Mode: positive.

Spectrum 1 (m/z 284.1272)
strong (>30%): 156.0114 238.0862 [C15H12NO2+ loss of C2H6O]
medium (5-30%): 92.0495 [C6H6N+] 108.0443 [C6H6NO+] 197.0125 239.0898 284.1277 [C17H18NO3+ (precursor)]
weak (<5%): 80.9480 89.0600 212.1102 239.1488
ID: Likely formula C17H17NO3 ([M+H]+, ion C17H18NO3+). It comes off at 2.7 min.

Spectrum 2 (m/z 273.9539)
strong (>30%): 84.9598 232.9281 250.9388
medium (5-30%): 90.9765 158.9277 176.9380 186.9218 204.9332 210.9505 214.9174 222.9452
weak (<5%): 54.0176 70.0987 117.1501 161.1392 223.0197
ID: Reads as inorganic or metal-containing ion. It comes off at 2.7 min.

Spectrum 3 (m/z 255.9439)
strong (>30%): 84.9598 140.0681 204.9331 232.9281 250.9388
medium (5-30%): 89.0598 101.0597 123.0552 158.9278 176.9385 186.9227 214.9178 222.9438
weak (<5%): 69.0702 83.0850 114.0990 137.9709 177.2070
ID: Reads as inorganic or metal-containing ion. It comes off at 2.6 min.

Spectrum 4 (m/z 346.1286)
strong (>30%): 300.0859 [C16H14NO5+ loss of C2H6O]
medium (5-30%): 80.9480 188.1069 [C12H14NO+] 214.0860 [C13H12NO2+] 228.1020 [C14H14NO2+] 256.0960 [C15H14NO3+ loss of C3H6O3] 301.0892 318.0970 [C16H16NO6+ loss of C2H4] 319.1006
weak (<5%): 90.9769 184.1125 200.1066 215.0894 238.0863
ID: Likely formula C18H19NO6 ([M+H]+, ion C18H20NO6+). This scan alone may not settle the call. It comes off at 2.7 min.

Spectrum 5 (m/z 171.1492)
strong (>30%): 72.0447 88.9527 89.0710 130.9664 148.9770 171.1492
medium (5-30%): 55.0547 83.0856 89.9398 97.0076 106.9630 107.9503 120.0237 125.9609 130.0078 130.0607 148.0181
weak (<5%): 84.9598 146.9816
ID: Ion formula probably C9H19N2O+. Much of the strong signal is not assigned to this ion. It comes off at 2.7 min.

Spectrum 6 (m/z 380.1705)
strong (>30%): 206.1175 [C12H16NO2+]
medium (5-30%): 191.0939 [C11H13NO2+•] 207.1209
weak (<5%): 320.1497 380.1710 [C19H26NO7+ (precursor)]
ID: Likely formula C19H25NO7 ([M+H]+, ion C19H26NO7+). It comes off at 2.7 min.

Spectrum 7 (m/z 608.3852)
strong (>30%): 89.0598 [C4H9O2+] 133.0860 [C6H13O3+]
medium (5-30%): 87.0443 [C4H7O2+] 177.1119 [C8H17O4+]
weak (<5%): 62.0090 166.1371 167.1523 261.0567 506.5977
ID: Tentatively HO-PEG13-OH, OCCOCCOCCOCCOCCOCCOCCOCCOCCOCCOCCOCCOCCO (C26H54O14, [M+NH4]+). Class: Organooxygen compounds. It comes off at 2.6 min.
Possible structures for C26H54O14 [M+NH4]+ (probability): HO-PEG13-OH, OCCOCCOCCOCCOCCOCCOCCOCCOCCOCCOCCOCCOCCO, p=0.66; other, p=0.34

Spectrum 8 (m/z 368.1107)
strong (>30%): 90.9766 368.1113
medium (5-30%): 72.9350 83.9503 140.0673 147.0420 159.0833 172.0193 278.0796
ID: Ion formula probably C18H19NNaO6+. This scan alone may not settle the call. It comes off at 2.7 min.

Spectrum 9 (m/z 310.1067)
strong (>30%): 282.0751 [C16H12NO4+ loss of C2H4] 310.1066 [C18H16NO4+ (precursor)]
medium (5-30%): 156.0111 156.0769 238.0858 [C15H12NO2+ loss of C3H4O2] 286.9308
weak (<5%): 78.0504 105.1218 108.0445 [C6H6NO+]
ID: Ion formula probably C18H16NO4+. Another ion of the same compound would help confirm this. It comes off at 2.6 min.

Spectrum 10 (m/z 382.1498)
strong (>30%): 176.1070 [C11H14NO+] 204.1019 [C12H14NO2+] 222.1125 [C12H16NO3+] 292.1176 [C15H18NO5+ loss of C3H6O3] 338.1590 [C17H24NO6+ loss of CO2] 382.1497 [C18H24NO8+ (precursor)]
medium (5-30%): 194.0814 [C10H12NO3+] 218.1175 [C13H16NO2+] 228.1020 [C14H14NO2+] 232.0963 [C13H14NO3+] 256.0972 [C15H14NO3+] 274.1069 [C15H16NO4+] 293.1203 320.1476 [C17H22NO5+ loss of CH2O3] 339.1644 364.1386 [C18H22NO7+ loss of H2O]
weak (<5%): 80.9479 90.9763 106.8923 116.1581 175.0981 177.1091 188.1072 190.9826 205.1073 212.1074 219.0665 223.1147 246.1127 [C14H16NO3+] 250.1068 274.1414 292.1506 344.7060 365.1430
ID: Likely formula C18H23NO8 ([M+H]+, ion C18H24NO8+). It comes off at 2.6 min.

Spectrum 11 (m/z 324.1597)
strong (>30%): 58.0656 [C3H8N+] 170.0921 306.1480 [C20H20NO2+ loss of H2O] 324.1586 [C20H22NO3+ (precursor)]
medium (5-30%): 64.9777 88.0756 [C4H10NO+] 108.0444 [C6H6NO+] 112.0757 [C6H10NO+] 154.0612 [C8H10O3+•] 156.0107 207.0809 [C15H11O+] 215.0864 [C17H11+] 232.9280 233.0960 [C17H13O+ loss of C3H9NO2] 250.9398 261.0919 [C18H13O2+ loss of C2H9NO] 307.1506
ID: Likely formula C20H21NO3 ([M+H]+, ion C20H22NO3+). It comes off at 2.7 min.

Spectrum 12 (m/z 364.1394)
strong (>30%): 216.1020 [C13H14NO2+]
medium (5-30%): 57.0704 [C4H9+] 90.9765 149.0233 [C8H5O3+] 188.1066 [C12H14NO+] 189.1148 [C12H15NO+•] 217.1073 218.1178 [C13H16NO2+] 228.1020 [C14H14NO2+] 364.1378 [C18H22NO7+ (precursor)]
weak (<5%): 158.9638 190.1186 213.1445 216.9105 290.1038 352.8081
ID: Ion formula probably C18H22NO7+. Another ion of the same compound would help confirm this. It comes off at 2.7 min.

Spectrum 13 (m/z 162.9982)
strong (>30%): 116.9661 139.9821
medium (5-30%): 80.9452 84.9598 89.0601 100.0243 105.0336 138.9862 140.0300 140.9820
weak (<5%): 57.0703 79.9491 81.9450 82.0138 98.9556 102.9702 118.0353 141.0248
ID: Reads as inorganic or metal-containing ion. It comes off at 2.6 min.

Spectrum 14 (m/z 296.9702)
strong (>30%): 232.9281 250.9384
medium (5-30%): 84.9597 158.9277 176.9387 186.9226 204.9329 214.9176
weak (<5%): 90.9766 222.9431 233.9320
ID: Reads as inorganic or metal-containing ion. It comes off at 2.7 min.

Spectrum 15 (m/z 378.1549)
strong (>30%): 332.1125 [C17H18NO6+ loss of C2H6O] 350.1236 [C17H20NO7+ loss of C2H4]
medium (5-30%): 194.1175 [C11H16NO2+] 216.1021 [C13H14NO2+] 217.1086 272.0913 [C15H14NO4+] 290.1017 [C15H16NO5+ loss of C4H8O2] 333.1159 351.1268
weak (<5%): 89.0596 162.0914 170.0815 188.1071 201.1146 218.1174 [C13H16NO2+] 273.0977 [C12H17O7+]
ID: Ion formula probably C19H24NO7+. It comes off at 2.8 min.

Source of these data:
Sample origin: Mus musculus
Acquired on: Q Exactive
Strain: C57BL/6N
Material: feces
Method: C18 UHPLC, Q Exactive, positive mode
Run type: standard
Dataset: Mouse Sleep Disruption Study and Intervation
